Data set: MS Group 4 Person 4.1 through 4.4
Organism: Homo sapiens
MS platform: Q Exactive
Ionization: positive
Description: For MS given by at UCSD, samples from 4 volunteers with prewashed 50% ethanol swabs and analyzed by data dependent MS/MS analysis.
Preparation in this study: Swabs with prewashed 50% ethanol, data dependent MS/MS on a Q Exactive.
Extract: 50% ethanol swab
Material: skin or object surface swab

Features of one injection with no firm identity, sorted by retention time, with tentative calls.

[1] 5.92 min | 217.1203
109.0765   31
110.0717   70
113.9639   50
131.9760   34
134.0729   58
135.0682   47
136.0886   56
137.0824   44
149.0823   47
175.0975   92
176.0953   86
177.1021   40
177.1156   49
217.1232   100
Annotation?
Small ions: 110.0717 C5H8N3+, 109.0765 C6H9N2+.

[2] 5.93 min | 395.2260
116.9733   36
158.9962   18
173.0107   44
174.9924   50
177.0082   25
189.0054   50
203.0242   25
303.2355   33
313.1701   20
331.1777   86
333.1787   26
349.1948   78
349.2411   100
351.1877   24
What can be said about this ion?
Likely calcium adduct ion: CaC16H39N2O4S+. Estimated probability 0.64.

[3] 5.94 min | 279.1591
149.0233   100 C8H5O3+
150.0266   10
What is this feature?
Ion C16H23O4+, likely [M+H]+ of C16H22O4; structure open. Estimated probability 0.88.
Chance of each structure for C16H22O4 [M+H]+: Dibutyl phthalate, CCCCOC(=O)c1ccccc1C(=O)OCCCC: 30% | Diisobutyl phthalate, CC(C)COC(=O)c1ccccc1C(=O)OCC(C)C: 5% | Octyl hydrogen phthalate, CCCCCCCCOC(=O)c1ccccc1C(=O)O: 5% | none of these: 60%

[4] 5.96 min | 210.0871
86.0607   6 C4H8NO+
97.0774   5
110.0715   10 C5H8N3+
111.0932   5
112.0874   5 C5H10N3+
122.0730   7
124.0870   12 C6H10N3+
150.0661   25 C7H8N3O+
163.1000   4
165.1135   5
168.0767   100 C7H10N3O2+
169.0811   11
Identity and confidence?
Best ion formula, uncertain: C9H12N3O3+. Estimated probability 0.85.

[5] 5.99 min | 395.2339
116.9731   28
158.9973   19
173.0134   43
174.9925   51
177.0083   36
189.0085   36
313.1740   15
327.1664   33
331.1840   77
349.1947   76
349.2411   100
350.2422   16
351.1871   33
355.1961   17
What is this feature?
Neutral losses: C2H6O to 349.1947.

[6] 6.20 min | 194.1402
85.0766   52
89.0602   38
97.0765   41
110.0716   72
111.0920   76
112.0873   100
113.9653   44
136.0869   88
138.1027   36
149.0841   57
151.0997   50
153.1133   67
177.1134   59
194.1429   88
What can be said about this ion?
Neutral losses: NH3 to 177.1134, C2H7N to 149.0841. Small ions: 153.1133 C7H13N4+, 138.1027 C7H12N3+, 136.0869 C7H10N3+, 112.0873 C5H10N3+, 111.0920 C6H11N2+, 110.0716 C5H8N3+, 97.0765 C5H9N2+, 89.0602 C4H9O2+, 85.0766 C4H9N2+.

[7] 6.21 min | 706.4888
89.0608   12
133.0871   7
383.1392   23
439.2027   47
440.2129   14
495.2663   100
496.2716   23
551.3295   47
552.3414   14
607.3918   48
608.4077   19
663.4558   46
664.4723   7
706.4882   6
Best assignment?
Small ions: 133.0871 C6H13O3+, 89.0608 C4H9O2+.

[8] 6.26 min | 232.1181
83.0609   51 C4H7N2+
109.0764   24 C6H9N2+
110.0728   34
122.0715   25 C6H8N3+
124.0887   28
136.0885   20
148.0869   35 C8H10N3+
149.0822   34 C7H9N4+
150.0662   100 C7H8N3O+
150.1046   23
151.0976   36 C7H11N4+
175.0978   25 C9H11N4+
190.1090   33 C9H12N5+
192.1270   22
What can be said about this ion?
Best ion formula, uncertain: C11H14N5O+. This ion alone may not settle the call. Estimated probability 0.65.

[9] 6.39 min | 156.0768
85.0766   5 C4H9N2+
87.0558   10 C3H7N2O+
97.0765   13 C5H9N2+
98.0968   10
110.0716   100 C5H8N3+
111.0761   6
111.0919   11
112.0883   8
113.1076   5
114.0665   5 C4H8N3O+
114.1028   15
138.1025   6
139.1228   6
140.1198   5
What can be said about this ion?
Tentatively histidine, NC(Cc1c[nH]cn1)C(=O)O (C6H9N3O2, [M+H]+). Estimated probability 0.54.
Chance of each structure for C6H9N3O2 [M+H]+: histidine, NC(Cc1c[nH]cn1)C(=O)O: 54% | none of these: 46%

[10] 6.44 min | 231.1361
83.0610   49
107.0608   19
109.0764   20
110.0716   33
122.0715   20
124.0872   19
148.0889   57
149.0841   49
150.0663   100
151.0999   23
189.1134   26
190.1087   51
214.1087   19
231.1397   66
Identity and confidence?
Small ions: 124.0872 C6H10N3+, 122.0715 C6H8N3+, 110.0716 C5H8N3+, 109.0764 C6H9N2+, 83.0610 C4H7N2+.

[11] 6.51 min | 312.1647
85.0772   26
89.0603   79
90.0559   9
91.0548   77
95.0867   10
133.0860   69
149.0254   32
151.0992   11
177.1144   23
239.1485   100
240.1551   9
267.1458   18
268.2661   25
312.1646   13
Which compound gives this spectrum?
Small ions: 91.0548 C7H7+, 90.0559 C3H8NO2+, 89.0603 C4H9O2+.

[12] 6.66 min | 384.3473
83.0870   27
85.0773   11
95.0868   26 C7H11+
97.1025   30
109.1024   14 C8H13+
110.0724   10
111.1181   12 C8H15+
121.1024   9 C9H13+
135.1181   11 C10H15+
149.1335   10 C11H17+
303.3103   10
321.3193   34
338.3420   100 C22H44NO+
339.3499   30
What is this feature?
Ion formula C23H46NO3+; adduct and structure open. This scan alone may not settle the call. Estimated probability 0.93.

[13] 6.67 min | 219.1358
97.0765   33 C5H9N2+
109.0762   33 C6H9N2+
110.0716   79 C5H8N3+
111.0919   32 C6H11N2+
112.0872   68 C5H10N3+
136.0868   65 C7H10N3+
137.0821   90 C6H9N4+
138.1026   32 C7H12N3+
161.0819   34 C8H9N4+
177.1135   53
178.1113   81
179.0925   100
202.1091   30 C10H12N5+
219.1370   72 C10H15N6+ precursor
Annotation?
Ion formula C10H15N6+; adduct and structure open. Estimated probability 0.97.

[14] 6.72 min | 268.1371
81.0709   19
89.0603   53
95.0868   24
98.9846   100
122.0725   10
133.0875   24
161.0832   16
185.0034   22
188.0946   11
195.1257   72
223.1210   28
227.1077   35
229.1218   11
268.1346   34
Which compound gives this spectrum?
Small ions: 89.0603 C4H9O2+.

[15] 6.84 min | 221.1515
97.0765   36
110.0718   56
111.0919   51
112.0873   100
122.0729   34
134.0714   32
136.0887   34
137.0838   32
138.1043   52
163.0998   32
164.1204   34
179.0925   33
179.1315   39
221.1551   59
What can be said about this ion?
Small ions: 134.0714 C7H8N3+, 112.0873 C5H10N3+, 110.0718 C5H8N3+.

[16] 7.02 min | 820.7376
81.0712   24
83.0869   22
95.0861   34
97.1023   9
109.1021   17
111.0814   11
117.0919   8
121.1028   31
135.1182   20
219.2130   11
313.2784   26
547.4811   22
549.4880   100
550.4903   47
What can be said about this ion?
Small ions: 117.0919 C6H13O2+, 111.0814 C7H11O+, 109.1021 C8H13+, 95.0861 C7H11+.

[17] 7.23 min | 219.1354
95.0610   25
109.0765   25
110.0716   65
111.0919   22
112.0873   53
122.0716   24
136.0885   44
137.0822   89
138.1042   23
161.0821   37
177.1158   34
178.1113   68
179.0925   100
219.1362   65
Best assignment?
Ion formula C10H15N6+; adduct and structure open. This ion alone may not settle the call.

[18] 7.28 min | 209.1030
86.0605   8 C4H8NO+
97.0775   7
98.0727   6
110.0717   14 C5H8N3+
111.0932   7
112.0873   7 C5H10N3+
117.9598   11
122.0714   13 C6H8N3+
124.0871   10 C6H10N3+
150.0661   41 C7H8N3O+
150.1026   7 C8H12N3+
163.0976   11 C8H11N4+
166.1087   5
168.0766   100 C7H10N3O2+
Which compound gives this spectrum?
Best ion formula, uncertain: C9H13N4O2+. This scan alone may not settle the call. Estimated probability 0.86.

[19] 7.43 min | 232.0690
83.0609   60 C4H7N2+
110.0716   58 C5H8N3+
112.0872   40 C5H10N3+
122.0715   46 C6H8N3+
124.0875   38 C6H10N3+
136.0871   40 C7H10N3+
148.0869   62 C8H10N3+
149.0840   60 C9H11NO+•
150.0664   100 C7H8N3O+
150.1046   37
151.0998   43
175.1002   37
189.1143   42
190.1094   47
Annotation?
Best ion formula, uncertain: C9H11N3NaO3+. This ion alone may not settle the call. Estimated probability 0.66.

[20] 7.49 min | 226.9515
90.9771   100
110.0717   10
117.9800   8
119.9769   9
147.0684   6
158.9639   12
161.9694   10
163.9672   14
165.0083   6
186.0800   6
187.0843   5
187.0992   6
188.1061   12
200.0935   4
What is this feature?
Reads as inorganic or metal-containing ion. This scan alone may not settle the call. Estimated probability 0.78.

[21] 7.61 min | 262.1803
95.0612   4
97.0771   5
110.0728   12
111.0930   6
112.0873   14
124.0882   4
136.0885   10 C9H12O+•
138.1038   4
149.0839   8 C9H11NO+•
150.1041   4 C10H14O+•
151.0995   7 C9H13NO+•
163.0995   4 C10H13NO+•
178.1108   4
262.1801   100 C16H24NO2+ precursor
Annotation?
Best ion formula, uncertain: C16H24NO2+. Estimated probability 0.81.

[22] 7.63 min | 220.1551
109.0763   33 C6H9N2+
110.0716   60 C5H8N3+
111.0920   40 C6H11N2+
112.0873   100 C5H10N3+
136.0869   43 C7H10N3+
137.0838   63
138.1043   34
151.0997   25
162.1025   34 C9H12N3+
163.0976   31 C8H11N4+
176.0954   25
178.1088   41 C8H12N5+
179.0924   75
220.1588   40 C11H18N5+ precursor
Which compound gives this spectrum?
Best ion formula, uncertain: C11H18N5+. Estimated probability 0.52.

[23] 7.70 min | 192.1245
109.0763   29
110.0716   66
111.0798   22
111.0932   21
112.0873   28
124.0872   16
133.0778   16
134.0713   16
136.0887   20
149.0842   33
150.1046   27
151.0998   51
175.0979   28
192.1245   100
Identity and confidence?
Ion formula C9H14N5+; adduct and structure open.

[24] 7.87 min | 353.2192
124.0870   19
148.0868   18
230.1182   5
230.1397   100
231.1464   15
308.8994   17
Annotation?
Likely magnesium adduct ion: MgC13H35N3O4S+. Estimated probability 0.71.

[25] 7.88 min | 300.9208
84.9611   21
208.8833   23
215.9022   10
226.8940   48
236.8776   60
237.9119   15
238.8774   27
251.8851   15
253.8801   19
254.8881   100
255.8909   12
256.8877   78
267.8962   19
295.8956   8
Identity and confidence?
Reads as inorganic or metal-containing ion. Estimated probability 0.80.

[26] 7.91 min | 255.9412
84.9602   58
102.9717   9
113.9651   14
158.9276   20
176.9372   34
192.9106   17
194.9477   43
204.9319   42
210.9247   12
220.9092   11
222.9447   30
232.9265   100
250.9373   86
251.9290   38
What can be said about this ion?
Reads as inorganic or metal-containing ion. Estimated probability 0.80.

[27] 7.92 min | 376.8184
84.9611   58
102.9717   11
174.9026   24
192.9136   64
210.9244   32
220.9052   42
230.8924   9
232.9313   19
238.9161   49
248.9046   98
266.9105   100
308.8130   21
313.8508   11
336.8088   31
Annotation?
Reads as inorganic or metal-containing ion. Estimated probability 0.80.

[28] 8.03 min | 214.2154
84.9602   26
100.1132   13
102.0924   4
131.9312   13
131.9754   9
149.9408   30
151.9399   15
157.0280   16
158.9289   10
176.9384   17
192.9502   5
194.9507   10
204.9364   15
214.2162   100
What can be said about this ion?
Unknown.

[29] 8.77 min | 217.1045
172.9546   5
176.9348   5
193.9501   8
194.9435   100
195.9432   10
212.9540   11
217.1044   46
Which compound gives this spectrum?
Reads as inorganic or metal-containing ion. Estimated probability 0.80.
